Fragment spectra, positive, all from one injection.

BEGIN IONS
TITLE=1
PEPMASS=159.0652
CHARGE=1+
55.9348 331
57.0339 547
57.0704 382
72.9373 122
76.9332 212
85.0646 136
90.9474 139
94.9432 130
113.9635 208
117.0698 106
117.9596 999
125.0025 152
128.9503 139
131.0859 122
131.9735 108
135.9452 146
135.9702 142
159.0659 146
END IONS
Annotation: Tentative composition C7H11O4+. A better scan would help confirm this. RT = 156 s

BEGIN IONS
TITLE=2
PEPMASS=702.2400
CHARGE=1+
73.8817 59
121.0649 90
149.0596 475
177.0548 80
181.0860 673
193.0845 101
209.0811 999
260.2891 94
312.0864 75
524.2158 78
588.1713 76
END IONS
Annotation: Fragments with one fitting formula: 121.0649 C8H9O+. RT = 157 s

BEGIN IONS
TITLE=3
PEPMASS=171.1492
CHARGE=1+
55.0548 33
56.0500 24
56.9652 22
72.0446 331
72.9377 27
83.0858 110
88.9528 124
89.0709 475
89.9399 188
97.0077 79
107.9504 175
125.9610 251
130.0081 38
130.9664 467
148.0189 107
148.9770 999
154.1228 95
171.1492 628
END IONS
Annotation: Tentative composition C9H19N2O+. Some main peaks are unassigned, so the spectrum may be mixed. RT = 158 s

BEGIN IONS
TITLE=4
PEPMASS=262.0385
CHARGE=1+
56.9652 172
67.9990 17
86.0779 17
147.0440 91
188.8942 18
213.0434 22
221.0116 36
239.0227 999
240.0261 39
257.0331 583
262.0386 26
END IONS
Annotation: Likely metal adduct ion. Confidence 0.54. RT = 158 s

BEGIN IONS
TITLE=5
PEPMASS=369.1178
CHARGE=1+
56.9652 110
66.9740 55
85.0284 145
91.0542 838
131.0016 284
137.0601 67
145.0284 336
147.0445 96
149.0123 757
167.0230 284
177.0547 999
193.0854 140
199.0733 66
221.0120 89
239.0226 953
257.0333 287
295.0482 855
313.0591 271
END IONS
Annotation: Tentative composition C17H21O9+. Some main peaks are unassigned, so the spectrum may be mixed. RT = 160 s

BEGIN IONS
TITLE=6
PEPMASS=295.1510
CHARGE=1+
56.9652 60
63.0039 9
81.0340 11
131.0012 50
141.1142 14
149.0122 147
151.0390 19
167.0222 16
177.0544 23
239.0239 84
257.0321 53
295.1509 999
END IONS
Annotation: Tentative composition C14H24NaO5+. Another ion of the same compound would help confirm this. RT = 160 s

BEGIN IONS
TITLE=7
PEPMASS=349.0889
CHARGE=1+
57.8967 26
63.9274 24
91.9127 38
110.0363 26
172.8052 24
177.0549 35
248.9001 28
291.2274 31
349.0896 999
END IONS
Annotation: Tentative composition C15H18NaO8+. A better scan would help confirm this. RT = 162 s

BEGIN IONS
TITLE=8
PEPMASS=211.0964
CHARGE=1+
91.0541 178 C7H7+
93.0700 68 C7H9+
105.0699 76 C8H9+
107.0493 117 C7H7O+
109.0647 90 C7H9O+
119.0491 392 C8H7O+ loss of C3H8O3
121.0646 206 C8H9O+ loss of C3H6O3
133.0644 83 C9H9O+ loss of C2H6O3
134.0361 49
147.0437 67 C9H7O2+ loss of C2H8O2
149.0597 370 C9H9O2+ loss of C2H6O2
151.0751 214 C9H11O2+ loss of C2H4O2
161.0594 71 C10H9O2+ loss of CH6O2
167.0702 999 C9H11O3+ loss of C2H4O
168.0761 58
179.0705 68 C10H11O3+ loss of CH4O
181.0859 321 C10H13O3+ loss of CH2O
211.0954 87 C11H15O4+ (precursor)
END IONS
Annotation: The ion is C11H15O4+. A better scan would help confirm this. Confidence 0.96. RT = 162 s

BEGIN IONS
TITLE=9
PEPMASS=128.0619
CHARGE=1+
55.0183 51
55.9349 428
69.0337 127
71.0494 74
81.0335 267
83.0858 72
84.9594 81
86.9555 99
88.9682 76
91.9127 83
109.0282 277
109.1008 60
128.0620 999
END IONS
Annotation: Likely inorganic or metal-containing ion. A better scan would help confirm this. Confidence 0.78. RT = 163 s

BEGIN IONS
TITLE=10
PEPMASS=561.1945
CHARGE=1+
83.0104 48 C2H4NaO2+
95.0103 94 C3H4NaO2+
96.0181 38
112.0130 24
113.0208 119 C3H6NaO3+
119.0494 18 C8H7O+
157.0470 33 C5H10NaO4+
167.0315 23 C6H8NaO4+
185.0422 204 C6H10NaO5+
187.0363 21 C9H8NaO3+
201.0367 112 C6H10NaO6+
202.0598 292 C10H11NaO3+•
203.0520 223 C6H12NaO6+
351.1203 51 C19H20NaO5+
365.1201 33 C16H22NaO8+
381.1152 28 C16H22NaO9+
399.1425 20
561.1940 999 C26H34NaO12+ (precursor)
END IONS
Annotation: Tentatively COc1cc(C(OC2OC(CO)C(O)C(O)C2O)C(CO)Oc2ccc(C=CCO)cc2OC)ccc1O or a related isomer (C26H34O12, [M+Na]+). Likely class: Organooxygen compounds. Confidence 0.52. RT = 164 s.
Chance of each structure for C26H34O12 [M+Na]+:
COc1cc(C(OC2OC(CO)C(O)C(O)C2O)C(CO)Oc2ccc(C=CCO)cc2OC)ccc1O, p=0.23
COc1ccc(C(OC2OC(CO)C(O)C(O)C2O)C(CO)Oc2ccc(C=CCO)cc2OC)cc1O, p=0.10
Citrusin A, COc1cc(C=CCO)ccc1OC(CO)C(O)c1ccc(OC2OC(CO)C(O)C(O)C2O)c(OC)c1, p=0.06
COc1cc(C(O)C(COC2OC(CO)C(O)C(O)C2O)Oc2ccc(C=CCO)cc2OC)ccc1O, p=0.05
something else, p=0.56

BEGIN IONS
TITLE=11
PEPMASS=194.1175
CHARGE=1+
58.0656 205 C3H8N+
71.9520 127
105.0698 49 C8H9+ loss of C3H7NO2
107.0490 52 C7H7O+ loss of C4H9NO
111.9681 49
112.9784 19
129.9787 23
130.9891 54
133.0648 53 C9H9O+ loss of C2H7NO
133.1010 19
135.0440 625 C8H7O2+ loss of C3H9N
136.0477 13
145.0284 21
147.1171 11
161.0597 63
163.0387 17
177.0548 66
194.1174 999 C11H16NO2+ (precursor)
END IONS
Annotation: Ion C11H16NO2+, likely [M]+ of C11H16NO2; structure open. Confidence 0.79. RT = 166 s.
Chance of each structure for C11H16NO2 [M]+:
(4-carboxyphenyl)methyl-trimethylazanium, C[N+](C)(C)Cc1ccc(C(=O)O)cc1, p=0.48
(3-carboxyphenyl)methyl-trimethylazanium, C[N+](C)(C)Cc1cccc(C(=O)O)c1, p=0.03
something else, p=0.49

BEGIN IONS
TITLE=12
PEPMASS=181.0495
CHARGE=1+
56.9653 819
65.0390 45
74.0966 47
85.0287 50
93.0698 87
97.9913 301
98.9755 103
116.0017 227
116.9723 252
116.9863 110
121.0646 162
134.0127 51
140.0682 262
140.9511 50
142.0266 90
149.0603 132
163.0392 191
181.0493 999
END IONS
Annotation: The ion is C9H9O4+. Some main peaks are unassigned, so the spectrum may be mixed. RT = 167 s

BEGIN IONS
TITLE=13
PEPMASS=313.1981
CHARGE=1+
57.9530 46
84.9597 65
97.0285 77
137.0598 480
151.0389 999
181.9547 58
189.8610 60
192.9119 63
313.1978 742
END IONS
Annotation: Candidate ion formulas, none certain: C15H30NaO5+, score 0.12. Fragments with one fitting formula: 97.0285 C5H5O2+. RT = 168 s

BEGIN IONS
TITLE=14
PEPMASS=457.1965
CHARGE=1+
72.0812 186 C4H10N+
91.9090 36
91.9142 87
145.0286 41 C9H5O2+
146.9133 33
177.0547 64 C10H9O3+
201.0538 129 C12H9O3+
217.0491 37
245.0438 146 C13H9O5+
246.0773 39
259.0961 999 C15H15O4+
260.0994 60
288.1231 151 C16H18NO4+
316.1178 155 C17H18NO5+
323.0941 47
333.1449 124 C17H21N2O5+
392.9414 32
457.1899 47
END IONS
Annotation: Tentative composition C24H29N2O7+. Confidence 0.74. RT = 169 s

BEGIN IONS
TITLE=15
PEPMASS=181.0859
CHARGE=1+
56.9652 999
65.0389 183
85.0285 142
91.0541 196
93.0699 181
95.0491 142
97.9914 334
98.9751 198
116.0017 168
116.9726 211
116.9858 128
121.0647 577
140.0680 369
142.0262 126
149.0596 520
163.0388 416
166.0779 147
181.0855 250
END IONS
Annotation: The ion is C10H13O3+. RT = 171 s

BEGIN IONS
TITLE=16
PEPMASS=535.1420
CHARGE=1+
55.0026 12
177.0156 88 C7H6NaO4+
192.0391 754 C8H9NaO4+•
193.0463 125 C8H10NaO4+
220.0334 30
221.0420 19
365.0835 103 C15H18NaO9+
504.1162 20
505.1280 18
535.1414 999 C23H28NaO13+ (precursor)
END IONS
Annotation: Tentatively COc1cc(C(=O)OCC2OC(Oc3c(OC)cc(O)cc3OC)C(O)C(O)C2O)cc(OC)c1O or a related isomer (C23H28O13, [M+Na]+). Likely class: Tannins. Confidence 0.52. RT = 172 s.
Chance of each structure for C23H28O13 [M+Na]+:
COc1cc(C(=O)OCC2OC(Oc3c(OC)cc(O)cc3OC)C(O)C(O)C2O)cc(OC)c1O, p=0.19
COc1cc(C(=O)OCC2OC(Oc3cc(O)c(OC)c(OC)c3)C(O)C(O)C2O)cc(OC)c1O, p=0.09
COc1cc(OC2OC(COC(=O)c3cc(OC)c(O)c(OC)c3)C(O)C(O)C2O)cc(OC)c1O (in silico), p=0.06
something else, p=0.66

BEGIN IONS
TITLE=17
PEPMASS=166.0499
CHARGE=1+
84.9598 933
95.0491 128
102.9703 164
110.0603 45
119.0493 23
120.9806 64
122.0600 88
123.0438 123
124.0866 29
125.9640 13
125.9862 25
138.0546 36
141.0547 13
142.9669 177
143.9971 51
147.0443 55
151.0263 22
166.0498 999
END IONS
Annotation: Reads as calcium adduct ion (CaC2H12N3O3+). Confidence 0.59. RT = 172 s

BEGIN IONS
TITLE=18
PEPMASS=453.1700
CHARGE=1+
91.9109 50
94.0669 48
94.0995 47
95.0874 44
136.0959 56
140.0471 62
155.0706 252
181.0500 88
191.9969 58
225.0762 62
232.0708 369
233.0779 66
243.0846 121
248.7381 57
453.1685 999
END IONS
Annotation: Fragments with one fitting formula: 155.0706 C8H11O3+. RT = 175 s

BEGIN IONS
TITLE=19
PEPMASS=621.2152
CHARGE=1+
83.0103 73 C2H4NaO2+
95.0103 163 C3H4NaO2+
96.0180 39
113.0210 203 C3H6NaO3+
157.0473 35
167.0315 31
185.0419 380 C6H10NaO5+
201.0369 138 C6H10NaO6+
203.0521 113 C6H12NaO6+
205.0472 40 C9H10NaO4+
217.0470 44 C10H10NaO4+
219.0641 32
232.0705 999 C11H13NaO4+•
233.0781 313 C11H14NaO4+
395.1306 84 C17H24NaO9+
407.1300 80 C18H24NaO9+
411.1266 72 C17H24NaO10+
621.2148 973 C28H38NaO14+ (precursor)
END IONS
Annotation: Tentatively COc1cc(C(O)C(COC2OC(CO)C(O)C(O)C2O)Oc2c(OC)cc(C=CCO)cc2OC)cc(OC)c1O or a related isomer (C28H38O14, [M+Na]+). Confidence 0.52. RT = 177 s.
Chance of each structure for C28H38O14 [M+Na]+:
COc1cc(C(O)C(COC2OC(CO)C(O)C(O)C2O)Oc2c(OC)cc(C=CCO)cc2OC)cc(OC)c1O, p=0.12
COc1cc(C(O)C(COC2C(O)OC(CO)C(O)C2O)Oc2c(OC)cc(C=CCO)cc2OC)cc(OC)c1O, p=0.04
COc1cc(C(OC2OC(CO)C(O)C(O)C2O)C(CO)Oc2c(OC)cc(C=CCO)cc2OC)cc(OC)c1O, p=0.04
something else, p=0.80

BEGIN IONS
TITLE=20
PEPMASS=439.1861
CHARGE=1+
72.0810 793 C4H10N+
98.0599 47 C5H8NO+
201.0543 978 C12H9O3+
202.0576 70
256.0602 493 C14H10NO4+
257.0634 39
265.0858 101 C17H13O3+
291.0647 197 C18H11O4+
296.1038 54
297.1115 72 C18H17O4+
298.1068 198 C17H16NO4+
309.1104 43
323.0909 999 C19H15O5+
324.0941 116
394.1642 89 C23H24NO5+ loss of CH3NO
422.1595 678 C24H24NO6+ loss of NH3
423.1624 92
439.1862 762 C24H27N2O6+ (precursor)
END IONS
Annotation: Ion C24H27N2O6+, likely [M+H]+ of C24H26N2O6; structure open. Confidence 0.86. RT = 178 s

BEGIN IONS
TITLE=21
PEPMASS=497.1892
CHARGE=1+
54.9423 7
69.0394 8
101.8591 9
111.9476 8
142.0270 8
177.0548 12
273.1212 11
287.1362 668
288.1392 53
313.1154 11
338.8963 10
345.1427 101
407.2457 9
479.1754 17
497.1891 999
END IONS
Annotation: Candidate ion formulas, none certain: C24H30N2NaO8+, score 0.23. RT = 179 s

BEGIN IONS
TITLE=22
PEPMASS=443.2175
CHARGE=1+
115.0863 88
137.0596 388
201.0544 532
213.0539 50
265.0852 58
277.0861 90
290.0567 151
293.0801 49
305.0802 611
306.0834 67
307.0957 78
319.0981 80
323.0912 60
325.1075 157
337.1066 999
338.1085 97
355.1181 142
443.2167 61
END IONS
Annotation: Tentative composition C24H31N2O6+. Some main peaks are unassigned, so the spectrum may be mixed. RT = 180 s

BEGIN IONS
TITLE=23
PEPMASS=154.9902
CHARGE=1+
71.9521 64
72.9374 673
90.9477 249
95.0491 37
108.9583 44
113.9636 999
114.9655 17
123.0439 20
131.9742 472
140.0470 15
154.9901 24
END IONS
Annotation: Likely inorganic or metal-containing ion. Confidence 0.80. RT = 182 s

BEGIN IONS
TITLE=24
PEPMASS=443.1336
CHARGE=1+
57.0340 93 C3H5O+
72.0810 105
84.0810 92
151.0387 328 C8H7O3+
177.0544 620 C10H9O3+
201.0546 281 C12H9O3+
225.0757 117 C11H13O5+
237.0915 264 C16H13O2+
245.0446 265 C13H9O5+
263.0703 112 C17H11O3+
265.0855 858 C17H13O3+
277.1546 125
291.0654 120 C18H11O4+
297.1118 547 C18H17O4+
323.0915 999 C19H15O5+
324.0937 102
341.1007 92 C19H17O6+
443.1314 325 C23H23O9+ (precursor)
END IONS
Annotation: Tentative composition C23H23O9+. Confidence 0.75. RT = 183 s

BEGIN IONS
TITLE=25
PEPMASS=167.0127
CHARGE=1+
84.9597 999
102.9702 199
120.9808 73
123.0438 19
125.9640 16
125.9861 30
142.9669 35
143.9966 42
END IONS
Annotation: Likely inorganic or metal-containing ion. Confidence 0.80. RT = 184 s

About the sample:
Source given for the study: C57BL/6N
Instrument: Q Exactive
Study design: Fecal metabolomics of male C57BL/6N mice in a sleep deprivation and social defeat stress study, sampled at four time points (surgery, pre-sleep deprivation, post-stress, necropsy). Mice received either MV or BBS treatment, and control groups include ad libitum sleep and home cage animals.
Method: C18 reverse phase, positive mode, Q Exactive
Extract: methanol-water (1:1)
Latitude and longitude as deposited: 42.06 N, 87.67 W
Time: surgery
Material: rodent bedding
Data set: ONR Primary - Stool
